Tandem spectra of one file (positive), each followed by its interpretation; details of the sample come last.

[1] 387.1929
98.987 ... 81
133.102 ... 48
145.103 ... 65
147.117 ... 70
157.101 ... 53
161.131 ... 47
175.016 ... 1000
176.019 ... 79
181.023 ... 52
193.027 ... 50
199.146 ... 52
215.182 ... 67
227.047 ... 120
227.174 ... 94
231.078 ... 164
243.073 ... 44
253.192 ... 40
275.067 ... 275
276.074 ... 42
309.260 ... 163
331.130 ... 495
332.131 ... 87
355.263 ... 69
Ion formula probably C21H27N2O5+. A better scan would help confirm this. Much of the strong signal is not assigned to this ion. Eluted at 474 s.

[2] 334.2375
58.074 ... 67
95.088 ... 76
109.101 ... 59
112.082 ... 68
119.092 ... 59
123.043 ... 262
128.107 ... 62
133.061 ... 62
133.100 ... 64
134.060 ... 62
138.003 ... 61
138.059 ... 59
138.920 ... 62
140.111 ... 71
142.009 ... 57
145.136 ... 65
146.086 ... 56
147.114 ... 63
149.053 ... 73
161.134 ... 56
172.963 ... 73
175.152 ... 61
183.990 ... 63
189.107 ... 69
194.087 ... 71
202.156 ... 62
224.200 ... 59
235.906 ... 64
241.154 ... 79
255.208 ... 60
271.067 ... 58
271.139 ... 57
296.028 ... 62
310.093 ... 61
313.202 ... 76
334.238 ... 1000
Ion formula probably C20H32NO3+. Eluted at 477 s.

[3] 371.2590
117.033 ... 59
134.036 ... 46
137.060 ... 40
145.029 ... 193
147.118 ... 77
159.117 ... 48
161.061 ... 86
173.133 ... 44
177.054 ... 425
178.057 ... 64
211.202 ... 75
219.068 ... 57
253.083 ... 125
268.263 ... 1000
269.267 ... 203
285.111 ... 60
Composition C24H35O3+; not identified further. A better scan would help confirm this. Much of the strong signal is not assigned to this ion. Eluted at 482 s.

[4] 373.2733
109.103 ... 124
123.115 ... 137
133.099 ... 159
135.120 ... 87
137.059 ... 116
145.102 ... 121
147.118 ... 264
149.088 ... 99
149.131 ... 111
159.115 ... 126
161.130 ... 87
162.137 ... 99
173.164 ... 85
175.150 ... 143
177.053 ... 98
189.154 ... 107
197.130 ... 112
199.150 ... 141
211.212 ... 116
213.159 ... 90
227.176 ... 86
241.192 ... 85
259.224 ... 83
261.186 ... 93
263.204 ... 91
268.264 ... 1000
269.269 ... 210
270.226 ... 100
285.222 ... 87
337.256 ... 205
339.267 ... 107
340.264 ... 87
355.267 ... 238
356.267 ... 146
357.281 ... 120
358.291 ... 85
Composition C24H37O3+; not identified further. Much of the strong signal is not assigned to this ion. Eluted at 486 s.

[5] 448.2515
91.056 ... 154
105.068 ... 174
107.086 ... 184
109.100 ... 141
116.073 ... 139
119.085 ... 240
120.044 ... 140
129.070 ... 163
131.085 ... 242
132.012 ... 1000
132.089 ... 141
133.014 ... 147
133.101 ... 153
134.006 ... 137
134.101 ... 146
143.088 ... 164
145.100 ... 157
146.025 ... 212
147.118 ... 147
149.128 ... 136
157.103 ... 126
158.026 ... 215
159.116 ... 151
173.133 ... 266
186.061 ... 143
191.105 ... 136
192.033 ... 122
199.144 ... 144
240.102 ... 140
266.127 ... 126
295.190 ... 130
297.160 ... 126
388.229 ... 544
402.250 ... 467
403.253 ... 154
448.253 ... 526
Ion formula probably C25H38NO4S+. Eluted at 508 s.

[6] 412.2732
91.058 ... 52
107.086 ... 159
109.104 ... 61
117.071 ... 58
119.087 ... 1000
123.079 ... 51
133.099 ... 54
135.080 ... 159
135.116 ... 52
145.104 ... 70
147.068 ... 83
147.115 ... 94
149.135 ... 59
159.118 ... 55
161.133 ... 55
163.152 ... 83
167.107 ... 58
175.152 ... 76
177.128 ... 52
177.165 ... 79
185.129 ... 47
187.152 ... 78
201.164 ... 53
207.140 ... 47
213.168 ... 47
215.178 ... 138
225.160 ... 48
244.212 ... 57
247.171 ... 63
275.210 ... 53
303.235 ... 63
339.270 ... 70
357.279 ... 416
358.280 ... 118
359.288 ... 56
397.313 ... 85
By mass alone: 161.133 C12H17+, 159.118 C12H15+, 107.086 C8H11+. Eluted at 509 s.

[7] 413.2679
91.056 ... 50
104.060 ... 44
107.087 ... 151
119.087 ... 1000 "C9H11+"
120.087 ... 49
135.081 ... 128 "C9H11O+"
135.117 ... 60 "C10H15+"
145.102 ... 57 "C11H13+"
147.117 ... 48 "C11H15+"
159.117 ... 74 "C12H15+"
161.133 ... 41 "C12H17+"
173.133 ... 76 "C13H17+"
185.131 ... 45
199.149 ... 48 "C15H19+"
213.162 ... 42
289.211 ... 43
357.276 ... 58 "C22H38NaO2+"
358.283 ... 55
397.309 ... 131
398.307 ... 40
413.270 ... 129 "C24H38NaO4+ (precursor)"
C24H38NaO4+; most likely C24H38O4 as [M+Na]+. No structure assigned. Confidence 0.72. Eluted at 513 s.
Structure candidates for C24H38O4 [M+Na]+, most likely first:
- 0.25 CC(CCC(=O)O)C1CCC2C3CC(=O)C4CC(O)CCC4(C)C3CCC12C
- 0.14 7alpha-hydroxy-3-oxo-5beta-cholan-24-oate, CC(CCC(=O)O)C1CCC2C3C(O)CC4CC(=O)CCC4(C)C3CCC12C
- 0.14 12alpha-hydroxy-3-oxo-5beta-cholan-24-oate, CC(CCC(=O)O)C1CCC2C3CCC4CC(=O)CCC4(C)C3CC(O)C12C
- 0.47 none of these

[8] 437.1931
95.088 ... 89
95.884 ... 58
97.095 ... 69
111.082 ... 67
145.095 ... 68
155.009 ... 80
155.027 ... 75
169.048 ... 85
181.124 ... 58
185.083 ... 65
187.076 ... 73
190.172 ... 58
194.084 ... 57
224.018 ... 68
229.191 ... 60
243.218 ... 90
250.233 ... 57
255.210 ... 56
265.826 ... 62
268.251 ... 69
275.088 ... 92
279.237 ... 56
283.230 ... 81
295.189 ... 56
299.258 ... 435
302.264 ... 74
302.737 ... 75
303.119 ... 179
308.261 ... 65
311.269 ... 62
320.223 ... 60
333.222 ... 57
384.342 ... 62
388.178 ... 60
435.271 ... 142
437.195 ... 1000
Ion formula probably C24H30NaO6+. A better scan would help confirm this. Eluted at 515 s.

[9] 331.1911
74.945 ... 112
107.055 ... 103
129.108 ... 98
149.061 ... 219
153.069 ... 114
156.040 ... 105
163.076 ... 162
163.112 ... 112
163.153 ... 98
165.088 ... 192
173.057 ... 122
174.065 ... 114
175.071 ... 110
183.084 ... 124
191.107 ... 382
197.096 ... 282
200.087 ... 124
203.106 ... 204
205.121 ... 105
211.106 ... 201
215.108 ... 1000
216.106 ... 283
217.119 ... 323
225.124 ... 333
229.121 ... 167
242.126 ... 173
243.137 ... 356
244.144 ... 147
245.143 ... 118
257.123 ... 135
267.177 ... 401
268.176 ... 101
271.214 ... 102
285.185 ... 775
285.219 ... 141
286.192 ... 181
Composition C20H27O4+; not identified further. A better scan would help confirm this. Eluted at 517 s.

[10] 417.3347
104.066 ... 46
107.088 ... 126
109.103 ... 46
115.058 ... 58
117.073 ... 46
119.087 ... 1000 "C9H11+"
120.088 ... 187
133.063 ... 96
133.100 ... 56
135.080 ... 108 "C9H11O+"
147.115 ... 71
151.073 ... 65
159.117 ... 47 "C12H15+"
161.130 ... 108
175.154 ... 57
177.160 ... 48
209.130 ... 50
213.164 ... 60 "C16H21+"
241.199 ... 44
255.208 ... 75
255.252 ... 41
273.223 ... 70 "C19H29O+"
274.221 ... 43
303.166 ... 41
331.210 ... 49
357.279 ... 49 "C24H37O2+"
383.334 ... 52
415.280 ... 160
Composition C27H45O3+; not identified further. A better scan would help confirm this. Confidence 0.94. Eluted at 522 s.
Structure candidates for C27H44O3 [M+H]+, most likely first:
- 0.13 CC1=C(CCC(C)CO)OC2CC3C4CCC5CC(O)CCC5(C)C4CCC3(C)C12
- 0.05 CC1COC2(CC3C(CC4C5CCC6CC(O)CCC6(C)C5CCC34C)O2)C(C)C1
- 0.05 Tigogenin, CC1CCC2(OC1)OC1CC3C4CCC5CC(O)CCC5(C)C4CCC3(C)C1C2C
- 0.03 CC1CCC2(OC1)OC1CC3C4CCC5CC(O)CCC5(C)C4CCC3C1(C)C2C
- 0.03 CC1CCC2(OC1)OC1CC3C4CCC5CCC(O)CC5(C)C4CCC3(C)C1C2C
- 0.71 none of these

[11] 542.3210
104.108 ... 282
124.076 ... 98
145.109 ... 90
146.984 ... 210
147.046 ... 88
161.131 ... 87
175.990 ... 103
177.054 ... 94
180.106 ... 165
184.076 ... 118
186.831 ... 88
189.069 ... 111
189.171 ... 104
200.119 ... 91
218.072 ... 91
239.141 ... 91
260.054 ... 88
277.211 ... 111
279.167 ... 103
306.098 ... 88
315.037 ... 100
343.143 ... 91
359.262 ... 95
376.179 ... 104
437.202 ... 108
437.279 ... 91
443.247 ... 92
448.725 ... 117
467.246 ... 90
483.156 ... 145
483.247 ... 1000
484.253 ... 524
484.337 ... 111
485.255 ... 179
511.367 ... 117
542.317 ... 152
Tentatively the lipid LPC 18:2 (C26H50NO7P, [M+Na]+). Eluted at 531 s.

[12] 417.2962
97.042 ... 44
106.052 ... 87
107.087 ... 198
107.990 ... 47
108.090 ... 46
109.101 ... 67 "C8H13+"
116.035 ... 69 "C4H6NO3+"
119.086 ... 1000 "C9H11+"
120.090 ... 89
127.112 ... 52 "C8H15O+"
133.065 ... 81 "C9H9O+"
134.067 ... 46
135.080 ... 79
135.119 ... 56
145.062 ... 243
145.133 ... 45 "C7H17N2O+"
146.071 ... 64
154.939 ... 45
157.101 ... 43 "C12H13+"
161.130 ... 97
173.129 ... 55 "C8H17N2O2+"
174.046 ... 45
224.050 ... 50
235.190 ... 45 "C12H27O4+"
237.220 ... 354
238.224 ... 64
238.251 ... 47
253.196 ... 56 "C19H25+"
266.249 ... 97 "C17H32NO+"
267.257 ... 58
271.207 ... 67 "C19H27O+"
299.057 ... 79
319.161 ... 48
381.269 ... 53
382.291 ... 43
397.310 ... 77
C21H41N2O6+; most likely C21H40N2O6 as [M+H]+. No structure assigned. A better scan would help confirm this. Confidence 0.90. Eluted at 532 s.
Structure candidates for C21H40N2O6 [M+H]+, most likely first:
- 0.10 CCCCCCCCCCCCCC(O)CC(=O)NCC(=O)NC(CO)C(=O)O (in silico)
- 0.06 CC(C)CCCCCCCCCCC(O)CC(=O)NCC(=O)NC(CO)C(=O)O (in silico)
- 0.84 none of these

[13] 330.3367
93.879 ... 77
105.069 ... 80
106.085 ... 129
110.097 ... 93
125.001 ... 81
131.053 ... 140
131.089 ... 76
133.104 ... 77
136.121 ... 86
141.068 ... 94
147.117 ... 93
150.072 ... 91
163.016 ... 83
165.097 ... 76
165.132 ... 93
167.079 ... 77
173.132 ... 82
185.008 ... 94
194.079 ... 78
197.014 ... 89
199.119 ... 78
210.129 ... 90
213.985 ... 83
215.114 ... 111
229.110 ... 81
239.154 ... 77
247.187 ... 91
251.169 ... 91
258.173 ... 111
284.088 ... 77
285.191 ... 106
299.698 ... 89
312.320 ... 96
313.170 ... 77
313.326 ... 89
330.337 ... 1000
Ion formula probably C20H44NO2+. Eluted at 536 s.

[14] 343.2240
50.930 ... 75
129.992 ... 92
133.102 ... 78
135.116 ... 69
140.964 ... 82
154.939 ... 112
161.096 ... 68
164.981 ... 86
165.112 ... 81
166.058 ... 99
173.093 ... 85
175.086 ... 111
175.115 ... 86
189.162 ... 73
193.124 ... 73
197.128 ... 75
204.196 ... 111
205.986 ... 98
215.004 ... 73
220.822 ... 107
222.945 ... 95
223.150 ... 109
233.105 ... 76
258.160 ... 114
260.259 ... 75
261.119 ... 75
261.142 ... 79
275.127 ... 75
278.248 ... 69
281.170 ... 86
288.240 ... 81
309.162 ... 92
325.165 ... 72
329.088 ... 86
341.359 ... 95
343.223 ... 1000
Ion formula probably C20H32NaO3+. Another ion of the same compound would help confirm this. Eluted at 555 s.

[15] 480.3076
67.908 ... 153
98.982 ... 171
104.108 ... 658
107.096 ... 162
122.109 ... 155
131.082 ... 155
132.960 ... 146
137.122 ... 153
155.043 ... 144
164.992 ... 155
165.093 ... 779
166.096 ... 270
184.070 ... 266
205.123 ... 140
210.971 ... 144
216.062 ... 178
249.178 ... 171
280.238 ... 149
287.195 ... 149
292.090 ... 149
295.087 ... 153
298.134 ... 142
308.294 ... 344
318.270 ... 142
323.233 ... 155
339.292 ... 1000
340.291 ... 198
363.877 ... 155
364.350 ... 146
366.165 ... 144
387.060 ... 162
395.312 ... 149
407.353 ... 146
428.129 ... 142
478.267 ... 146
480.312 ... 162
Ion formula probably C23H47NO7P+. Eluted at 562 s.

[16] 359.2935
93.072 ... 290
95.088 ... 326
105.071 ... 288
107.086 ... 561 "C8H11+"
109.103 ... 265
119.085 ... 224 "C9H11+"
121.102 ... 585 "C9H13+"
123.117 ... 356 "C9H15+"
133.100 ... 250
135.117 ... 978 "C10H15+"
147.116 ... 411 "C11H15+"
149.097 ... 230
149.132 ... 1000 "C11H17+"
159.118 ... 163 "C12H15+"
161.134 ... 274 "C12H17+"
163.112 ... 205 "C11H15O+"
163.148 ... 639 "C12H19+"
164.152 ... 156
167.105 ... 217
173.134 ... 196
175.147 ... 311
177.126 ... 225
177.162 ... 471
181.123 ... 280 "C11H17O2+"
187.148 ... 357 "C14H19+"
189.163 ... 422 "C14H21+"
195.139 ... 398 "C12H19O2+"
205.165 ... 306
209.156 ... 231
217.196 ... 224 "C16H25+"
235.176 ... 175
249.182 ... 199
263.201 ... 317 "C17H27O2+"
324.273 ... 197
341.288 ... 165
359.294 ... 558 "C24H39O2+ (precursor)"
[M+H-H2O]+ of C24H40O3; a weak lead is Lithocholic acid, CC(CCC(=O)O)C1CCC2C3CCC4CC(O)CCC4(C)C3CCC12C or something close to it. Confidence 0.53. Eluted at 587 s.
Structure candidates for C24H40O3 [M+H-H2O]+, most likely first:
- 0.47 Lithocholic acid, CC(CCC(=O)O)C1CCC2C3CCC4CC(O)CCC4(C)C3CCC12C
- 0.04 CC(CCC(=O)O)C1CCC2C3CCC4CCCC(O)C4(C)C3CCC12C
- 0.03 CC(CCC1CCC2C3CCC4CC(O)CCC4(C)C3CCC12C)C(=O)O
- 0.46 none of these

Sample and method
Sample origin: Homo sapiens
Mass spectrometer: maXis
Study design: MS/MS data were collected from human stool samples in a time course study.
Material: stool
Method: maXis instrument, MS/MS
Data set: Human Stool Study from Human Stool
